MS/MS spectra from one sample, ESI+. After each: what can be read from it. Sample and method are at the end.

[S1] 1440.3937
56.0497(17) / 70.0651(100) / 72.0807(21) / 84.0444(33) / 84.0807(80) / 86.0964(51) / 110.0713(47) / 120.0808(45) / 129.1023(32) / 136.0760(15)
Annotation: Fragments with one fitting formula: 136.0760 C8H10NO+, 129.1023 C6H13N2O+, 120.0808 C8H10N+, 110.0713 C5H8N3+, 86.0964 C5H12N+, 84.0807 C5H10N+, 84.0444 C4H6NO+, 72.0807 C4H10N+, 70.0651 C4H8N+, 56.0497 C3H6N+. Commonly read as 120.0808 (phenylalanine immonium), 110.0713 (histidine immonium), 86.0964 (leucine or isoleucine immonium), though other structures fit. tR 312 s.

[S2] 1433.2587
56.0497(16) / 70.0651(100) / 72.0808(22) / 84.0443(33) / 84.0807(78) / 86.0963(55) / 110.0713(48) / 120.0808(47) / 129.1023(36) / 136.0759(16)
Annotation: Fragments with one fitting formula: 136.0759 C8H10NO+, 129.1023 C6H13N2O+, 120.0808 C8H10N+, 110.0713 C5H8N3+, 86.0963 C5H12N+, 84.0807 C5H10N+, 84.0443 C4H6NO+, 72.0808 C4H10N+, 70.0651 C4H8N+, 56.0497 C3H6N+. Commonly read as 136.0759 (tyrosine immonium), 120.0808 (phenylalanine immonium), 110.0713 (histidine immonium), though other structures fit. tR 311 s.

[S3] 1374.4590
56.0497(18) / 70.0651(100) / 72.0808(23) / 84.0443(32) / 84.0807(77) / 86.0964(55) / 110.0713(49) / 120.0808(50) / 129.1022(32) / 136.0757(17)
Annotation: Fragments with one fitting formula: 136.0757 C8H10NO+, 129.1022 C6H13N2O+, 120.0808 C8H10N+, 110.0713 C5H8N3+, 86.0964 C5H12N+, 84.0807 C5H10N+, 84.0443 C4H6NO+, 72.0808 C4H10N+, 70.0651 C4H8N+, 56.0497 C3H6N+. Commonly read as 136.0757 (tyrosine immonium), 120.0808 (phenylalanine immonium), 110.0713 (histidine immonium), though other structures fit. tR 311 s.

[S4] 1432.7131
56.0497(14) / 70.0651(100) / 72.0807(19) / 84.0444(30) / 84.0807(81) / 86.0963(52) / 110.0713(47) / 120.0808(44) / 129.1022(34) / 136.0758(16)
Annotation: Fragments with one fitting formula: 136.0758 C8H10NO+, 129.1022 C6H13N2O+, 120.0808 C8H10N+, 110.0713 C5H8N3+, 86.0963 C5H12N+, 84.0807 C5H10N+, 84.0444 C4H6NO+, 72.0807 C4H10N+, 70.0651 C4H8N+, 56.0497 C3H6N+. Commonly read as 136.0758 (tyrosine immonium), 120.0808 (phenylalanine immonium), 110.0713 (histidine immonium), though other structures fit. tR 311 s.

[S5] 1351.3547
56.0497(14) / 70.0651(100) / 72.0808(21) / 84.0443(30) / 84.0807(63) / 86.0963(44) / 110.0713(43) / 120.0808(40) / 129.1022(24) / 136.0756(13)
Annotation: Fragments with one fitting formula: 136.0756 C8H10NO+, 129.1022 C6H13N2O+, 120.0808 C8H10N+, 110.0713 C5H8N3+, 86.0963 C5H12N+, 84.0807 C5H10N+, 84.0443 C4H6NO+, 72.0808 C4H10N+, 70.0651 C4H8N+, 56.0497 C3H6N+. Commonly read as 120.0808 (phenylalanine immonium), 110.0713 (histidine immonium), 86.0963 (leucine or isoleucine immonium), though other structures fit. tR 312 s.

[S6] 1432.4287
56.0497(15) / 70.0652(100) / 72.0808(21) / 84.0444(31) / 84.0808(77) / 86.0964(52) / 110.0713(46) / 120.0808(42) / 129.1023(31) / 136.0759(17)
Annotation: Fragments with one fitting formula: 136.0759 C8H10NO+, 129.1023 C6H13N2O+, 120.0808 C8H10N+, 110.0713 C5H8N3+, 86.0964 C5H12N+, 84.0808 C5H10N+, 84.0444 C4H6NO+, 72.0808 C4H10N+, 70.0652 C4H8N+, 56.0497 C3H6N+. Commonly read as 136.0759 (tyrosine immonium), 120.0808 (phenylalanine immonium), 110.0713 (histidine immonium), though other structures fit. tR 310 s.

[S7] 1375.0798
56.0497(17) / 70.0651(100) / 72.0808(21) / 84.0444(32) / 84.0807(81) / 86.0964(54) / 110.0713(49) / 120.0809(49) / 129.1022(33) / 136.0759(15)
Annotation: Fragments with one fitting formula: 136.0759 C8H10NO+, 129.1022 C6H13N2O+, 120.0809 C8H10N+, 110.0713 C5H8N3+, 86.0964 C5H12N+, 84.0807 C5H10N+, 84.0444 C4H6NO+, 72.0808 C4H10N+, 70.0651 C4H8N+, 56.0497 C3H6N+. Commonly read as 120.0809 (phenylalanine immonium), 110.0713 (histidine immonium), 86.0964 (leucine or isoleucine immonium), though other structures fit. tR 310 s.

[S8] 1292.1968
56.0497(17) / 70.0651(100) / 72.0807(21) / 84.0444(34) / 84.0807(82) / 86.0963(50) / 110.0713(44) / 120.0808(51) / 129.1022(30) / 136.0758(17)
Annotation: Fragments with one fitting formula: 136.0758 C8H10NO+, 129.1022 C6H13N2O+, 120.0808 C8H10N+, 110.0713 C5H8N3+, 86.0963 C5H12N+, 84.0807 C5H10N+, 84.0444 C4H6NO+, 72.0807 C4H10N+, 70.0651 C4H8N+, 56.0497 C3H6N+. Commonly read as 136.0758 (tyrosine immonium), 120.0808 (phenylalanine immonium), 110.0713 (histidine immonium), though other structures fit. tR 311 s.

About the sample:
Species: Mus musculus
MS platform: Q Exactive
Study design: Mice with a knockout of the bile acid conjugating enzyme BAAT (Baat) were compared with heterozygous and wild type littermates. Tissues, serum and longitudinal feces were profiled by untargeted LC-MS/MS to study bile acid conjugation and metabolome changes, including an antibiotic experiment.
Run details: material: blood serum; extract: 70% methanol
Data set: BAAT knockout mouse metabolome
Keywords: Mouse, bile acid, BAAT
